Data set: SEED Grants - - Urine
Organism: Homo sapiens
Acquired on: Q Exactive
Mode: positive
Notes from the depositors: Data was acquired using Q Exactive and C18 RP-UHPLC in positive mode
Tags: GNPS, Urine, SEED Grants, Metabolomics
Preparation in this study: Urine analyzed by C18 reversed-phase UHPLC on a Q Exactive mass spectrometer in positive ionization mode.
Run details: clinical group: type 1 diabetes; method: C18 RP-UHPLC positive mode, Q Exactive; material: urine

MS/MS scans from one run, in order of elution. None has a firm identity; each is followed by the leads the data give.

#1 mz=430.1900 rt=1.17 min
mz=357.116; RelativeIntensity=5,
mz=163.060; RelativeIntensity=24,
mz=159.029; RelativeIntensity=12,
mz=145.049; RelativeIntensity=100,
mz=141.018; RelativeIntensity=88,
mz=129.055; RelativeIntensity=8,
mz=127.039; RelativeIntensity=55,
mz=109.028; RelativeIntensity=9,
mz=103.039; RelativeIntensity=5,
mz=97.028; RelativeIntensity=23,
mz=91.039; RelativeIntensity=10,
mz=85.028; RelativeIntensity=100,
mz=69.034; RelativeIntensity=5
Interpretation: Small ions: 159.029 C6H7O5+, 145.049 C6H9O4+, 141.018 C6H5O4+, 129.055 C6H9O3+, 127.039 C6H7O3+, 109.028 C6H5O2+, 97.028 C5H5O2+, 91.039 C3H7O3+, 85.028 C4H5O2+, 69.034 C4H5O+.

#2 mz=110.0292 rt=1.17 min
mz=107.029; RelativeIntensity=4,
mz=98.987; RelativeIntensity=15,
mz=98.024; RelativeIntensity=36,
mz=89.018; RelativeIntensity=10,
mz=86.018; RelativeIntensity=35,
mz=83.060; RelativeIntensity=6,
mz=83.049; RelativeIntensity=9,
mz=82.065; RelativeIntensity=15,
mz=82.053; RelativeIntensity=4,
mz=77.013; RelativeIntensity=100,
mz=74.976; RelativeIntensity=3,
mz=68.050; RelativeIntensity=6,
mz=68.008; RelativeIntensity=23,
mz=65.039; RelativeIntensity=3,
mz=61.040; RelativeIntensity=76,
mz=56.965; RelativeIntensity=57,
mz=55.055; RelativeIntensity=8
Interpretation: Unassigned.

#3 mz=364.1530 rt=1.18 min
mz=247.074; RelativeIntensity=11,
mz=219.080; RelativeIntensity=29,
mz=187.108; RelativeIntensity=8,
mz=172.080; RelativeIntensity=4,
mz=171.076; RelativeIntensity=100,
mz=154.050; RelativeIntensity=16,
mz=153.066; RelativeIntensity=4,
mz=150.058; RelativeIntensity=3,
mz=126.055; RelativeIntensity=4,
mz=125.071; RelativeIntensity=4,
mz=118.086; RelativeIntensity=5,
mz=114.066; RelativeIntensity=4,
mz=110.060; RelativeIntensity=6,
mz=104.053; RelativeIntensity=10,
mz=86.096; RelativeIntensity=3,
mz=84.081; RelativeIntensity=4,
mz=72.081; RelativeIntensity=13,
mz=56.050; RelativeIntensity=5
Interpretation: Tentatively Asp-Met-Val, CSCCC(NC(=O)C(N)CC(=O)O)C(=O)NC(C(=O)O)C(C)C or a related isomer (C14H25N3O6S, [M+H]+). Likely class: Carboxylic acids and derivatives.
Peaks: m/z 56.050 C3H6N+; m/z 72.081 C4H10N+; m/z 104.053 C4H10NS+; m/z 110.060 C6H8NO+; m/z 118.086 C5H12NO2+; m/z 125.071 C6H9N2O+; m/z 126.055 C6H8NO2+; m/z 154.050 C7H8NO3+; m/z 171.076 C7H11N2O3+; m/z 187.108 C8H15N2O3+; m/z 219.080 C8H15N2O3S+; m/z 247.074 C9H15N2O4S+
Ranked candidates for C14H25N3O6S [M+H]+: Asp-Met-Val, CSCCC(NC(=O)C(N)CC(=O)O)C(=O)NC(C(=O)O)C(C)C, p=15%; not listed, p=85%

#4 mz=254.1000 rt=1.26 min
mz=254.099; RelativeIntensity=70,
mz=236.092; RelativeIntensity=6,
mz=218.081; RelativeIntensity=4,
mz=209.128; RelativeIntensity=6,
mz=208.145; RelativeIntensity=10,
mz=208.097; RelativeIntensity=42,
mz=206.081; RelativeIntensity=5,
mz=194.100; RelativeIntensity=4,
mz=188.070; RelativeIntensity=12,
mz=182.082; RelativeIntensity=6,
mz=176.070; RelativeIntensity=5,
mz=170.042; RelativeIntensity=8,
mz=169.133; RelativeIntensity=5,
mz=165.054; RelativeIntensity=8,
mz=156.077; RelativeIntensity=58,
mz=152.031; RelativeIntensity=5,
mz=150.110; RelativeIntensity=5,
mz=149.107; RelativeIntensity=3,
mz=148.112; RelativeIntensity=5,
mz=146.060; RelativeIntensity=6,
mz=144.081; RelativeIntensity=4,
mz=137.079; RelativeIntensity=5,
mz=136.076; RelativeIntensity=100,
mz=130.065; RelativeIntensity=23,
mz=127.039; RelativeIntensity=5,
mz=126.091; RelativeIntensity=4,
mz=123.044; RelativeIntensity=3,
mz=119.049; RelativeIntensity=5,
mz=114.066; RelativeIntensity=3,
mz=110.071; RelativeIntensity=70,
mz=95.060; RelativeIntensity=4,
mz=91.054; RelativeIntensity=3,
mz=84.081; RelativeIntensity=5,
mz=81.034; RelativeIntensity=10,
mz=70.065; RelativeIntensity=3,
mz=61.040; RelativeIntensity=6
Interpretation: The ion is C10H17NNaO5+. This ion alone may not settle the call.

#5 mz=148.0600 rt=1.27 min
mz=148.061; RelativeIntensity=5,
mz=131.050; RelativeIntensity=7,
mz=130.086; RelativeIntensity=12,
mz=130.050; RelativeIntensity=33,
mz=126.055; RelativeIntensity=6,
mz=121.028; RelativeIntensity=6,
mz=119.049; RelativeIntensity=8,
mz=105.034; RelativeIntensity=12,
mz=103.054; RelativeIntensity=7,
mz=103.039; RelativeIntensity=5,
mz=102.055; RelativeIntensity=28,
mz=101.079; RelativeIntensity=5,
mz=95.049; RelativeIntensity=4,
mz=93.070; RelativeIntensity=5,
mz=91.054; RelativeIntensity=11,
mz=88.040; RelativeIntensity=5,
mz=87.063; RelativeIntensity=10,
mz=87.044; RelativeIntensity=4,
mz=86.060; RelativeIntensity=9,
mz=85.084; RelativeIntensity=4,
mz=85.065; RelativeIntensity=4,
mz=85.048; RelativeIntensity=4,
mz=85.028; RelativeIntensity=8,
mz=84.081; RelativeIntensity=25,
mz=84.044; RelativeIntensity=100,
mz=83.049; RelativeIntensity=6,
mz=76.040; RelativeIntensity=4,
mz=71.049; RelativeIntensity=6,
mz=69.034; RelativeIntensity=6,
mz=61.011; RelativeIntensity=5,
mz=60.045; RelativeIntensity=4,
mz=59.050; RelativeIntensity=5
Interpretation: [M+H]+ of C5H9NO4; best candidate, uncertain: glutamic acid, NC(CCC(=O)O)C(=O)O. Likely class: Carboxylic acids and derivatives.
Peaks: m/z 59.050 C3H7O+; m/z 69.034 C4H5O+; m/z 71.049 C4H7O+; m/z 76.040 C2H6NO2+; m/z 84.044 C4H6NO+; m/z 85.028 C4H5O2+; m/z 86.060 C4H8NO+; m/z 87.044 C4H7O2+; m/z 88.040 C3H6NO2+; m/z 102.055 C4H8NO2+; m/z 103.039 C4H7O3+; m/z 130.050 C5H8NO3+; m/z 148.061 C5H10NO4+ (precursor)
Ranked candidates for C5H9NO4 [M+H]+: glutamic acid, NC(CCC(=O)O)C(=O)O, p=56%; not listed, p=44%

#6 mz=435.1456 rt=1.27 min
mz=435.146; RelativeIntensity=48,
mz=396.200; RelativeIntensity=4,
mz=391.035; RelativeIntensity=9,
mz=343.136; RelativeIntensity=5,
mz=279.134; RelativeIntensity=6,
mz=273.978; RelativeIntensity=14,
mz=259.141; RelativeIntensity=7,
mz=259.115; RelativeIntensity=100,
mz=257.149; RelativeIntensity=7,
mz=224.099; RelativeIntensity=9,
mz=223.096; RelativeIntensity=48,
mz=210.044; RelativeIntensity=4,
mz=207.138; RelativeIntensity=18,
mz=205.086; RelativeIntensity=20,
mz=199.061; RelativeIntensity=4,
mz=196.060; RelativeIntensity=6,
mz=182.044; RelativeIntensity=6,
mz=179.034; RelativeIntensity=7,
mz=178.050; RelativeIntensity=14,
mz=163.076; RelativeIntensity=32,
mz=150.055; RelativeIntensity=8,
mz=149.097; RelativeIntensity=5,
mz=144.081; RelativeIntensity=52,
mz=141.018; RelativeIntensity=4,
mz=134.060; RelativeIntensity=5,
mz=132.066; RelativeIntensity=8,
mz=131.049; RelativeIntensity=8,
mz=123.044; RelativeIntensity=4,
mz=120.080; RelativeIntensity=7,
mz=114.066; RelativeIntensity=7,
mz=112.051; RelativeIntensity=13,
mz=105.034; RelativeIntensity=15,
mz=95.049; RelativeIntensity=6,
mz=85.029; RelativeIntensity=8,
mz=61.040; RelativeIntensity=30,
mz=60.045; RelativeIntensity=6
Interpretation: Neutral losses: C6H8O6 to 259.115. Small ions: 144.081 C10H10N+, 132.066 C5H10NO3+, 120.080 C8H10N+, 114.066 C4H8N3O+, 112.051 C4H6N3O+, 95.049 C6H7O+, 85.029 C4H5O2+, 60.045 C2H6NO+.

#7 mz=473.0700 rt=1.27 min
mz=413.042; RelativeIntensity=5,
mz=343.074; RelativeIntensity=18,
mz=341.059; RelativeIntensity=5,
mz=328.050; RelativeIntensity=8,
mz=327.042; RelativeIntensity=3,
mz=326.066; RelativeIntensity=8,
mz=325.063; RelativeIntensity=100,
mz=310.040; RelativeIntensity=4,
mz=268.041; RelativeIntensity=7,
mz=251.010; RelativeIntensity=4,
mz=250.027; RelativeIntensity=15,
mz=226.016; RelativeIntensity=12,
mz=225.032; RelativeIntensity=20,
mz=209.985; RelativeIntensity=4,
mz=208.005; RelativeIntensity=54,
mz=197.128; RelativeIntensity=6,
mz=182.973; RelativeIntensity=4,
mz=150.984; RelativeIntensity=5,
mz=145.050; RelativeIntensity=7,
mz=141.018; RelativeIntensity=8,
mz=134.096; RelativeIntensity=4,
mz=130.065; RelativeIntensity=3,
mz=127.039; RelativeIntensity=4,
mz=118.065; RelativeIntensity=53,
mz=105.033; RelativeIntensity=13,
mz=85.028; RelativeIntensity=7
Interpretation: Small ions: 145.050 C6H9O4+, 141.018 C6H5O4+, 118.065 C8H8N+, 85.028 C4H5O2+.

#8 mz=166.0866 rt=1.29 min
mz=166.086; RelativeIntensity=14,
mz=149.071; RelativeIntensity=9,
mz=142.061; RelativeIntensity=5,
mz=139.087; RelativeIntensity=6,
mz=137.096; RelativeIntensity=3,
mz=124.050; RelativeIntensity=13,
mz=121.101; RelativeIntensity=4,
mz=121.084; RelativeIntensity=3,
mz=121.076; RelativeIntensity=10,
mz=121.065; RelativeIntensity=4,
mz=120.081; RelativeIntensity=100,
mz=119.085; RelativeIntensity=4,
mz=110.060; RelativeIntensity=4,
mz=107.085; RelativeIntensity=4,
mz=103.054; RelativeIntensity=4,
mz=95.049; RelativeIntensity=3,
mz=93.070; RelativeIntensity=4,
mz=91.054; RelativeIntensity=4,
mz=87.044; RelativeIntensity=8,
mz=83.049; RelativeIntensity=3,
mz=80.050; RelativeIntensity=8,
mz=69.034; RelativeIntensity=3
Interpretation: The ion is C9H12NO2+.
Peaks: m/z 80.050 C5H6N+; m/z 87.044 C4H7O2+; m/z 91.054 C7H7+; m/z 107.085 C8H11+; m/z 120.081 C8H10N+; m/z 166.086 C9H12NO2+ (precursor)
Ranked candidates for C9H8O2 [M+NH4]+: Cinnamic acid, O=C(O)C=Cc1ccccc1, p=26%; not listed, p=74%
